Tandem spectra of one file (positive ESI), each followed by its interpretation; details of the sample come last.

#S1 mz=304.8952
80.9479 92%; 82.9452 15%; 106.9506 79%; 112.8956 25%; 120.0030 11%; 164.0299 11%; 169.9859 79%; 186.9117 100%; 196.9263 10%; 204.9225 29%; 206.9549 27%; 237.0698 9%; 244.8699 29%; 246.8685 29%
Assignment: Likely inorganic or metal-containing ion. (p = 0.80). Elutes at 0.2 min.

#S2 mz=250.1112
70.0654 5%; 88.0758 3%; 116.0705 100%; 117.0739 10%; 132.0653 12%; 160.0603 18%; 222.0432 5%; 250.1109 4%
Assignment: Tentative composition C9H17N2O6+. The selected precursor is its M+1 isotope peak. (p = 0.71). Elutes at 0.5 min.

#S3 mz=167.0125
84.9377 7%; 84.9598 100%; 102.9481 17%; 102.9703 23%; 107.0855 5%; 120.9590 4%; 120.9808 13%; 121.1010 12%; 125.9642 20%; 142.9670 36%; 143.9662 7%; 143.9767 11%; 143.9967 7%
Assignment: Likely inorganic or metal-containing ion. (p = 0.80). Elutes at 2.6 min.

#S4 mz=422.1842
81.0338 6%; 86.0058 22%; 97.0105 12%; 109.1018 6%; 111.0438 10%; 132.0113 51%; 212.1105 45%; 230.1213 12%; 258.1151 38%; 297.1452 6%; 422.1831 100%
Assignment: Tentative formulas, best first: C18H32NO8S+ (score 0.87, explains 89%). Assuming C18H32NO8S+: assigned ions: 258.1151 C12H20NO3S+, 212.1105 C11H18NOS+. Elutes at 2.7 min.

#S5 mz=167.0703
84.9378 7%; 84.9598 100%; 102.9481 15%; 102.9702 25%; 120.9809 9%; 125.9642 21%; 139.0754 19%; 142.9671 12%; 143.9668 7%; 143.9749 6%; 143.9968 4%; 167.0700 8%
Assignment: Mass differences fit CO to 139.0754. C9H11O3+; most likely C9H10O3 as [M+H]+. No structure assigned. Much of the strong signal is not assigned to this ion. Elutes at 2.8 min.

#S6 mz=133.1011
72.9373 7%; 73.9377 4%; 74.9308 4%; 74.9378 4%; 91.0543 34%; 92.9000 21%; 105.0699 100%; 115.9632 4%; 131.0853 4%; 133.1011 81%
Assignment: Mass differences fit C2H4 to 105.0699, C3H6 to 91.0543. C10H13+; most likely C10H14O as [M+H-H2O]+. No structure assigned. A better scan would help confirm this. (p = 0.74). Elutes at 3.7 min.
Chance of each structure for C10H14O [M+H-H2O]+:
7% Perillaldehyde, C=C(C)C1CC=C(C=O)CC1
4% p-Cymen-8-ol, Cc1ccc(C(C)(C)O)cc1
89% not listed

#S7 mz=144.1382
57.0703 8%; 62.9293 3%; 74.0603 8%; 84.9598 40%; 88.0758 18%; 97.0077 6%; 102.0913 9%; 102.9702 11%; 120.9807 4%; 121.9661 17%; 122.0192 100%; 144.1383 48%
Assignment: Mass differences fit C4H8 to 88.0758. C8H18NO+; most likely C8H17NO as [M+H]+. No structure assigned. Much of the strong signal is not assigned to this ion. Elutes at 4.0 min.

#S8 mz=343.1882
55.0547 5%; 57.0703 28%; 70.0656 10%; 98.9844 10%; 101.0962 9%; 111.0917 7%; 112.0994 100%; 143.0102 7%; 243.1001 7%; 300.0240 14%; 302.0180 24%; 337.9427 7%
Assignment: Composition C14H32O7P+; not identified further. A better scan would help confirm this. Much of the strong signal is not assigned to this ion. Elutes at 4.7 min.

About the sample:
Source: Rattus norvegicus
Instrument: Q Exactive
Preparation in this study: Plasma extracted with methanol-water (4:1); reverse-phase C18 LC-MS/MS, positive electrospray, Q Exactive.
Material: blood plasma
Strain: Sprague-Dawley
Treatment: prebiotic diet
Latitude and longitude as deposited: 40.10 N, 102.50 W
Method: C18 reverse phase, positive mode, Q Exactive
Extract: methanol-water (4:1)
Light cycle: normal light-dark
Time: day 60
Data set: ONR Primary - Rat - plasma
